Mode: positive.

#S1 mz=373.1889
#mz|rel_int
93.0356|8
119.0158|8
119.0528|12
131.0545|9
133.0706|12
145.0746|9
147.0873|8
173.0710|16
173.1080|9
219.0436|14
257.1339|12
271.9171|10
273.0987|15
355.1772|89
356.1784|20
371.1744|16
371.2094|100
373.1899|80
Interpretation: Losses from the precursor: H2O to 355.1772. Small ions: 173.1080 C11H13N2+. RT 4.3 min.

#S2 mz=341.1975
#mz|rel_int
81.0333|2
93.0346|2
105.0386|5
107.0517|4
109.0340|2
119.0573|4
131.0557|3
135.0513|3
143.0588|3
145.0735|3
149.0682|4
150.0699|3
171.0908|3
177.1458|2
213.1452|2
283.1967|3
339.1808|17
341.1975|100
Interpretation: Ion formula probably C18H29O6+. Possibly formed in the source. RT 4.5 min.

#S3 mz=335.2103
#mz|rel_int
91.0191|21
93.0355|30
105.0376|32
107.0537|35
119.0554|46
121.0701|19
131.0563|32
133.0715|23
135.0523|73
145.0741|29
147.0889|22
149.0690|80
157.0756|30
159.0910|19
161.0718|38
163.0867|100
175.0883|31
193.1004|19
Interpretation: Small ions: 157.0756 C10H9N2+. RT 4.3 min.

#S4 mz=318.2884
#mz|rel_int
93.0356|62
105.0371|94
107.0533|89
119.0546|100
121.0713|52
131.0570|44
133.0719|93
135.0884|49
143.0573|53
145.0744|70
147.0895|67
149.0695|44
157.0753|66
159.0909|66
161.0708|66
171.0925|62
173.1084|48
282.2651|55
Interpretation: Unassigned. RT 4.7 min.

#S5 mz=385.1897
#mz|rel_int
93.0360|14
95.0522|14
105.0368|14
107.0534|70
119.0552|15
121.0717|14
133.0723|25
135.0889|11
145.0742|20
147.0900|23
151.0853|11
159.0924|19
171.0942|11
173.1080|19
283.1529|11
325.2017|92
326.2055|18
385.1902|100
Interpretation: No annotation. RT 4.8 min.

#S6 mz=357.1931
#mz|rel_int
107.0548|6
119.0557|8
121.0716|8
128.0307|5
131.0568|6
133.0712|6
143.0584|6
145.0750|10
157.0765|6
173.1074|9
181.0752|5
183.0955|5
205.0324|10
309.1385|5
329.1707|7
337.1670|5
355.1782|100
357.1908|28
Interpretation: Small ions: 173.1074 C11H13N2+, 157.0765 C10H9N2+. RT 4.8 min.

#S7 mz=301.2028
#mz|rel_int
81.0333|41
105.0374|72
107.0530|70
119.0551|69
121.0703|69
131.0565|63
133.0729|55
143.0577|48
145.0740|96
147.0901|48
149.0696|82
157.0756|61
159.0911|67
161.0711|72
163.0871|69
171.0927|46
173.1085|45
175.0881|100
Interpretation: Small ions: 157.0756 C10H9N2+, 81.0333 C5H5O+. RT 4.8 min.

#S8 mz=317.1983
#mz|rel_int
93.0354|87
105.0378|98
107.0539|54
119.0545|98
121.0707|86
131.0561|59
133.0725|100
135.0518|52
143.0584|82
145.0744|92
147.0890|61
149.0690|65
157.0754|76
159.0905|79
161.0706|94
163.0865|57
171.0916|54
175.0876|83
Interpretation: Small ions: 171.0916 C11H11N2+. RT 4.4 min.

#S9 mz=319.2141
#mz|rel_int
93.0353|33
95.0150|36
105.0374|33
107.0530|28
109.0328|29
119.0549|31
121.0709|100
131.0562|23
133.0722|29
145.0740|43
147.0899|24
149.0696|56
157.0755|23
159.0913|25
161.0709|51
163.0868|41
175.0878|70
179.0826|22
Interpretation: Small ions: 157.0755 C10H9N2+. RT 4.4 min.

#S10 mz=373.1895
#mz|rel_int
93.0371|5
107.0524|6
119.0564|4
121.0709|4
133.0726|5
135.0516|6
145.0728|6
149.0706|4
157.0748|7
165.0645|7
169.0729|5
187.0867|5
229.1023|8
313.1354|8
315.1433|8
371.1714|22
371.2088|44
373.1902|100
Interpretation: Unknown. RT 4.7 min.

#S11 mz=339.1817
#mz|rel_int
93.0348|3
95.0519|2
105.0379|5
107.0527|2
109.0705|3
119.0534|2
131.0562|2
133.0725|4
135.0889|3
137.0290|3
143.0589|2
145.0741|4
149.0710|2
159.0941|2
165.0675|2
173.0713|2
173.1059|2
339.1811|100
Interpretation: Ion formula probably C19H23N4O2+. This scan alone may not settle the call. RT 4.6 min.

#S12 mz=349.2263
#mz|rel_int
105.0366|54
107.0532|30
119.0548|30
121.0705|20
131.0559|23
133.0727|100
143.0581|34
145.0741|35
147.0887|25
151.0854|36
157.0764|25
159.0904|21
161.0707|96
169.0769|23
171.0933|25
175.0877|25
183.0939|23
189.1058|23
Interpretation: Small ions: 157.0764 C10H9N2+. RT 4.5 min.

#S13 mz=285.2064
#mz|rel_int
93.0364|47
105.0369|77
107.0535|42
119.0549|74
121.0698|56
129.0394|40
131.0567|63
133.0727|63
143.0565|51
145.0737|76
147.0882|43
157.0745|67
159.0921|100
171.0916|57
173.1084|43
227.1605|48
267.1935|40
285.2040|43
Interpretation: Small ions: 171.0916 C11H11N2+. RT 4.6 min.

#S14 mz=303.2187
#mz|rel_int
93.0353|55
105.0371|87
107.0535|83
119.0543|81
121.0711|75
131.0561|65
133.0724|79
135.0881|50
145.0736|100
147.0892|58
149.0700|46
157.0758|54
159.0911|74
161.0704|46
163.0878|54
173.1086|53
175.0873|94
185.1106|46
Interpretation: Small ions: 157.0758 C10H9N2+. RT 4.5 min.

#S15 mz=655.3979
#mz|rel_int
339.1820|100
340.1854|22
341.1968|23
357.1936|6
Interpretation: Composition C40H56NaO6+; not identified further. RT 4.6 min.

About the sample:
Sample origin: Sarcophyton trocheliophorum
Instrument: maXis
Sample: extract: dichloromethane-methanol (1:1); method: C18 reverse phase, ESI positive, maXis; latitude and longitude as deposited: 7.08 N, 134.26 E; material: soft coral tissue, dried
Dataset: Sarcophyton coral samples from Palau
